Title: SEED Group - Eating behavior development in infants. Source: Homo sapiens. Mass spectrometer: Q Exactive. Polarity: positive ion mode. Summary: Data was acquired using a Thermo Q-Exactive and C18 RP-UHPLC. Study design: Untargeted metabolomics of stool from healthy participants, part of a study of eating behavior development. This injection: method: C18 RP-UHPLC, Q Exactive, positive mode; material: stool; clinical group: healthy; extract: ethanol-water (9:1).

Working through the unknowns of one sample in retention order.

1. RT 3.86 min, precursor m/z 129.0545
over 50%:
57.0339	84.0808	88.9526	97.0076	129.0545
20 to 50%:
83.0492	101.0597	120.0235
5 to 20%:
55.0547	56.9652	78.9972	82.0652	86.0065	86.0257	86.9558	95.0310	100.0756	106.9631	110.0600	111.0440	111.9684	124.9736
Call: Precursor loses H2O to 111.0440, CO to 101.0597, CH2O2 to 83.0492, C2H2O3 to 55.0547. Small ions: 57.0339 C3H5O+, 55.0547 C4H7+.

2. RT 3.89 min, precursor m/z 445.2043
over 50%:
445.2036 [C19H34NaO10+ precursor]
20 to 50%:
275.1096 [C10H20NaO7+ (C9H14O3 lost)]
5 to 20%:
89.0597 [C4H9O2+]	133.0858	387.1986 [C17H32NaO8+ (C2H2O2 lost)]
up to 5%:
73.0286 [C3H5O2+]	80.0547	81.0700	87.0441 [C4H7O2+]	93.0697 [C7H9+]	99.0440	103.0388	161.1329 [C12H17+]	177.1120 [C8H17O4+]	223.0937 [C10H16NaO4+]	231.0839	245.1521	301.0770	302.0811	305.1699	319.0878	427.1935 [C19H32NaO9+ (H2O lost)]
Call: Ion C19H34NaO10+, likely [M+Na]+ of C19H34O10; structure open. Confidence 0.80.

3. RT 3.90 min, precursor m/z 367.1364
over 50%:
367.1363 [C16H24NaO8+ precursor]
20 to 50%:
199.1328 [C11H19O3+ (C5H5NaO5 lost)]	307.1144 [C14H20NaO6+ (C2H4O2 lost)]
5 to 20%:
200.1363
up to 5%:
59.0496 [C3H7O+]	67.0546 [C5H7+]	73.0287 [C3H5O2+]	79.0543 [C6H7+]	81.0699 [C6H9+]	89.0597 [C4H9O2+]	90.9766	91.0541 [C7H7+]	93.0701 [C7H9+]	109.1011 [C8H13+]	119.0854 [C9H11+]	133.0855	137.0959	165.0911 [C10H13O2+]	183.1012 [C10H15O3+ (C6H9NaO5 lost)]	225.1121 [C12H17O4+ (C4H7NaO4 lost)]	308.1176	321.1215
Call: Ion C16H24NaO8+, likely [M+Na]+ of C16H24O8; structure open. Confidence 0.75.

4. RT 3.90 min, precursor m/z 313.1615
over 50%:
313.1614 [C14H26NaO6+ precursor]
20 to 50%:
85.0285 [C4H5O2+]
5 to 20%:
95.0854 [C7H11+]	192.9110	248.9001	253.1433 [C14H21O4+ (H5NaO2 lost)]	266.9105
up to 5%:
84.9596	91.0541 [C7H7+]	93.0698 [C7H9+]	123.1168 [C9H15+ (C5H11NaO6 lost)]	133.1012	137.0574 [C6H10NaO2+ (C8H16O4 lost)]	142.9384	151.1116 [C10H15O+ (C4H11NaO5 lost)]	174.9000	197.0785 [C8H14NaO4+ (C6H12O2 lost)]	210.9216	220.9062	238.9158	290.8963	308.9052
Call: Ion formula probably C14H26NaO6+. Confidence 0.53.

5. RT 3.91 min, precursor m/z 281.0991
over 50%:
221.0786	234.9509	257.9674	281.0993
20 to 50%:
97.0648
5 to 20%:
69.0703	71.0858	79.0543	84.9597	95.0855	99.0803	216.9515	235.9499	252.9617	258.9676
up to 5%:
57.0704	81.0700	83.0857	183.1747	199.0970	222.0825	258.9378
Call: Ion C12H18NaO6+, likely [M+Na]+ of C12H18O6; structure open.

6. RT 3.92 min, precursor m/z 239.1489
over 50%:
89.0597 [C4H9O2+ (*CCOCCO)]
20 to 50%:
133.0859
5 to 20%:
84.9598	198.0007	216.0117	216.9507	234.9614
up to 5%:
107.0703	151.0965	177.1124	195.1221	239.1482 [C10H23O6+ precursor]
Call: [M+H]+ of C10H22O6, probably pentaethylene glycol, OCCOCCOCCOCCOCCO. Confidence 0.87.
Structure candidates for C10H22O6 [M+H]+, most likely first: pentaethylene glycol, OCCOCCOCCOCCOCCO: 0.87 | something else: 0.13

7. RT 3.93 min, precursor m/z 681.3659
over 50%:
89.0597 [C4H9O2+]	681.3620 [C30H58NaO15+ precursor]
20 to 50%:
81.0338 [C5H5O+]	87.0440 [C4H7O2+]	133.0862	177.1126 [C8H17O4+]
5 to 20%:
67.0546 [C5H7+]	71.0493 [C4H7O+]	73.0285 [C3H5O2+]	73.0652 [C4H9O+]	79.0546 [C6H7+]	81.0702 [C6H9+]	83.0494 [C5H7O+]	93.0700 [C7H9+]	95.0489 [C6H7O+]	97.0647 [C6H9O+]	99.0442 [C5H7O2+]	107.0488 [C7H7O+]	119.0853 [C9H11+]	129.0704 [C10H9+]	131.0855 [C10H11+]	447.3484 [C28H47O4+]
Call: Ion C30H58NaO15+, likely [M+Na]+ of C30H58O15; structure open. Another ion of the same compound would help confirm this. Confidence 0.86.

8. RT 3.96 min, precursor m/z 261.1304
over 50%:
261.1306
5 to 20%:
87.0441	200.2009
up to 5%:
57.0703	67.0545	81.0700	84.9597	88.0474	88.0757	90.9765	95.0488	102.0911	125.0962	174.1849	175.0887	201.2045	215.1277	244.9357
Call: Ion formula C10H22NaO6+; adduct and structure open. Another ion of the same compound would help confirm this.

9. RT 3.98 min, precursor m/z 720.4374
over 50%:
89.0597 [C4H9O2+]	201.1119 [C10H17O4+]
20 to 50%:
87.0440 [C4H7O2+]	133.0859	245.1378 [C12H21O5+]
5 to 20%:
55.0548 [C4H7+]	67.0546 [C5H7+]	79.0544 [C6H7+]	81.0335 [C5H5O+]	81.0700 [C6H9+]	83.0494 [C5H7O+]	83.0856 [C6H11+]	91.0542 [C7H7+]	93.0699 [C7H9+]	95.0491 [C6H7O+]	95.0855 [C7H11+]	105.0701 [C8H9+]	107.0855 [C8H11+]	125.0963 [C8H13O+]	177.1126 [C8H17O4+]	183.1017 [C10H15O3+]	289.1643 [C14H25O6+]
Call: Ion C32H66NO16+, likely [M+NH4]+ of C32H62O16; structure open. A better scan would help confirm this. Confidence 0.84.
Structure candidates for C32H62O16 [M+NH4]+, most likely first: O=C(CCCCCCC(=O)OCCOCCOCCOCCOCCOCCO)OCCOCCOCCOCCOCCOCCO (in silico): 0.07 | O=C(O)CCCCCCC(=O)OCCOCCOCCOCCOCCOCCOCCOCCOCCOCCOCCOCCO (in silico): 0.06 | something else: 0.87

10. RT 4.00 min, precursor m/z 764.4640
over 50%:
201.1120 [C10H17O4+]
20 to 50%:
89.0597 [C4H9O2+]	133.0859	245.1382 [C12H21O5+]
5 to 20%:
83.0856 [C6H11+]	87.0441 [C4H7O2+]	111.0804 [C7H11O+]	177.1122 [C8H17O4+]	183.1015 [C10H15O3+]	289.1638 [C14H25O6+]
up to 5%:
55.0547	73.0286	79.0544 [C6H7+]	81.0336 [C5H5O+]	91.0541	95.0854	99.0438	175.0964	199.1322	202.1158	227.1273	333.1902 [C16H29O7+]
Call: Ion formula probably C34H70NO17+. Confidence 0.67.
Structure candidates for C34H66O17 [M+NH4]+, most likely first: O=C(O)CCCCCCC(=O)OCCOCCOCCOCCOCCOCCOCCOCCOCCOCCOCCOCCOCCO (in silico): 0.17 | something else: 0.83

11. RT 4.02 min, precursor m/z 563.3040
over 50%:
89.0597 [C4H9O2+]	563.3041 [C25H48NaO12+ precursor]
20 to 50%:
133.0859
5 to 20%:
73.0286 [C3H5O2+]	87.0441 [C4H7O2+]	177.1122 [C8H17O4+]
up to 5%:
58.0417	67.0158 [C2H4NaO+]	73.0651 [C4H9O+]	80.0546	90.0631	102.0676	117.0911	124.0805	131.0703	134.0892	144.0770	166.0900	188.1033	221.1388	283.1743 [C12H27O7+]	375.1978 [C16H32NaO8+ (C9H16O4 lost)]
Call: Ion C25H48NaO12+, likely [M+Na]+ of C25H48O12; structure open. Another ion of the same compound would help confirm this. Confidence 0.79.

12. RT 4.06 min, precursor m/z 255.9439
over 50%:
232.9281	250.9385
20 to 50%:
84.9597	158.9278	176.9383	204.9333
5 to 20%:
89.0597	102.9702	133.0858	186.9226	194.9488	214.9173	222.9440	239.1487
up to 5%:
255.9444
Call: Reads as inorganic or metal-containing ion. Confidence 0.80.

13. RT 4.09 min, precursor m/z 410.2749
over 50%:
199.1328 [C11H19O3+]
5 to 20%:
149.0961 [C10H13O+]	291.1208	351.1419
up to 5%:
67.0545	73.0286	79.0544	89.0597	107.0855	109.1012 [C8H13+]	131.0855	200.1361
Call: Ion C19H40NO8+, likely [M+NH4]+ of C19H36O8; structure open. Confidence 0.87.
Structure candidates for C19H36O8 [M+NH4]+, most likely first: O=CCCCCCCCC(=O)OCCOCCOCCOCCOCCO (in silico): 0.06 | COC(=O)CCCCCCCCC(=O)OCCOCCOCCOCCO (in silico): 0.04 | O=C(O)CCCCCCCCCC(=O)OCCOCCOCCOCCO (in silico): 0.03 | something else: 0.87

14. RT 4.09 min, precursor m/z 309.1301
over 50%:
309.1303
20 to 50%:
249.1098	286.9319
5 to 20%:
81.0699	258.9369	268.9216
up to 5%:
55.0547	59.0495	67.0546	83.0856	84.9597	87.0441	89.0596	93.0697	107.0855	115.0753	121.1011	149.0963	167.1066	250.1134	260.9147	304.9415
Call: Ion C14H22NaO6+, likely [M+Na]+ of C14H22O6; structure open.

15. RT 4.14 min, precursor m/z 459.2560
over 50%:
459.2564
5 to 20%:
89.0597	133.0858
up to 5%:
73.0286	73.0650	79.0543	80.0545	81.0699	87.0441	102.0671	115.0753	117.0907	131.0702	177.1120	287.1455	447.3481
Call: Small ions: 89.0597 C4H9O2+, 87.0441 C4H7O2+, 79.0543 C6H7+, 73.0286 C3H5O2+. Often a marker: 89.0597 (polyethylene glycol unit); isomers are possible. Ranked ion formulas (unconfirmed): C21H40NaO9+ 0.12.

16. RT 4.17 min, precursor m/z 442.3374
over 50%:
59.0496 [C3H7O+]
20 to 50%:
117.0909 [C6H13O2+]
5 to 20%:
57.0339 [C3H5O+]	175.1328 [C9H19O3+]
up to 5%:
115.0753	233.1745 [C12H25O4+]
Call: [M+NH4]+ of C21H44O8, probably PPG (7), CC(O)COC(C)COC(C)COC(C)COC(C)COC(C)COC(C)CO. Class: Organooxygen compounds. Confidence 0.86.
Structure candidates for C21H44O8 [M+NH4]+, most likely first: PPG (7), CC(O)COC(C)COC(C)COC(C)COC(C)COC(C)COC(C)CO: 0.86 | CC(O)COCC(C)OCC(C)OCC(C)OCC(C)OCC(C)OCC(C)O: 0.03 | something else: 0.11

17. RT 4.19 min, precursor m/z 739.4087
over 50%:
739.4093 [C33H64NaO16+ precursor]
5 to 20%:
79.0544 [C6H7+]	81.0336 [C5H5O+]	83.0492 [C5H7O+]	89.0597 [C4H9O2+]	133.0863
up to 5%:
55.0547 [C4H7+]	67.0546 [C5H7+]	81.0701 [C6H9+]	87.0439 [C4H7O2+]	91.0542 [C7H7+]	93.0699 [C7H9+]	95.0491 [C6H7O+]	97.0647 [C6H9O+]	105.0701 [C8H9+]	107.0493 [C7H7O+]	109.0648 [C7H9O+]	117.0698 [C9H9+]	123.0808 [C8H11O+]	129.0703 [C10H9+]	131.0856 [C10H11+]	551.3041
Call: Ion C33H64NaO16+, likely [M+Na]+ of C33H64O16; structure open. Another ion of the same compound would help confirm this. Confidence 0.82.

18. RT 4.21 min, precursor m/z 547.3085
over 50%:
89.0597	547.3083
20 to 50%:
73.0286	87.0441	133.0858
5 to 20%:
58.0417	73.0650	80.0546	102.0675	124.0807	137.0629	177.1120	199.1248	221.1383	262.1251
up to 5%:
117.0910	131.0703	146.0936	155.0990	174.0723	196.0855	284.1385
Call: Small ions: 89.0597 C4H9O2+, 87.0441 C4H7O2+, 73.0286 C3H5O2+. Often a marker: 89.0597 (polyethylene glycol unit); isomers are possible.

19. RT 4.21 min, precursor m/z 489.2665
over 50%:
489.2667 [C22H42NaO10+ precursor]
5 to 20%:
89.0597 [C4H9O2+]	133.0857
up to 5%:
58.0416	73.0286 [C3H5O2+]	73.0651 [C4H9O+]	79.0543 [C6H7+]	80.0544	81.0698 [C6H9+]	87.0441 [C4H7O2+]	93.0696 [C7H9+]	102.0671	103.0388 [C4H7O3+]	107.0852 [C8H11+]	117.0909 [C6H13O2+]	121.1014 [C9H13+]	131.0698 [C6H11O3+]	177.1116 [C8H17O4+]	309.0815	327.0930	401.1271	429.2448 [C20H38NaO8+ (C2H4O2 lost)]
Call: Ion formula probably C22H42NaO10+. Another ion of the same compound would help confirm this. Confidence 0.73.

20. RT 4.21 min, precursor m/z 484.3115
over 50%:
229.1434 [C12H21O4+]
5 to 20%:
81.0700 [C6H9+]	87.0440 [C4H7O2+]	89.0597 [C4H9O2+]	133.0858	273.1690	317.1956	425.1751	449.2733 [C22H41O9+ (H2O + NH3 lost)]
up to 5%:
73.0285	79.0543 [C6H7+]	91.0540	93.0697	107.0856	109.0648	117.0697	121.1008 [C9H13+]	139.1116	145.1011 [C11H13+]	177.1121	230.1470	365.1550
Call: Ion C22H46NO10+, likely [M+NH4]+ of C22H42O10; structure open. Confidence 0.75.
Structure candidates for C22H42O10 [M+NH4]+, most likely first: bis[2-[2-(2-hydroxyethoxy)ethoxy]ethyl] decanedioate, O=C(CCCCCCCCC(=O)OCCOCCOCCO)OCCOCCOCCO: 0.12 | O=C(O)CCCCCCCCC(=O)OCCOCCOCCOCCOCCOCCO (in silico): 0.06 | something else: 0.82

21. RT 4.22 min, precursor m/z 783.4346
over 50%:
783.4343 [C35H68NaO17+ precursor]
20 to 50%:
81.0336 [C5H5O+]
5 to 20%:
67.0545 [C5H7+]	79.0543 [C6H7+]	81.0700 [C6H9+]	83.0492 [C5H7O+]	89.0596 [C4H9O2+]	91.0543 [C7H7+]	93.0698 [C7H9+]	95.0491 [C6H7O+]	95.0857 [C7H11+]	105.0700 [C8H9+]	107.0491 [C7H7O+]	131.0854 [C10H11+]	133.0859
up to 5%:
55.0547 [C4H7+]	109.0646 [C7H9O+]	117.0699 [C9H9+]	119.0857 [C9H11+]	123.0802 [C8H11O+]	129.0698 [C10H9+]	595.3310
Call: Ion formula probably C35H68NaO17+. Another ion of the same compound would help confirm this. Confidence 0.66.

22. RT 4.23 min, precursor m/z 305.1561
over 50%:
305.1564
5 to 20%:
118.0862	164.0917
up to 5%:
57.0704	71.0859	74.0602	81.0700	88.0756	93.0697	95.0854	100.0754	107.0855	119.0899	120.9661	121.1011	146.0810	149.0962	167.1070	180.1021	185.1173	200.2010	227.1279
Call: Ion formula C12H26NaO7+; adduct and structure open. Another ion of the same compound would help confirm this.
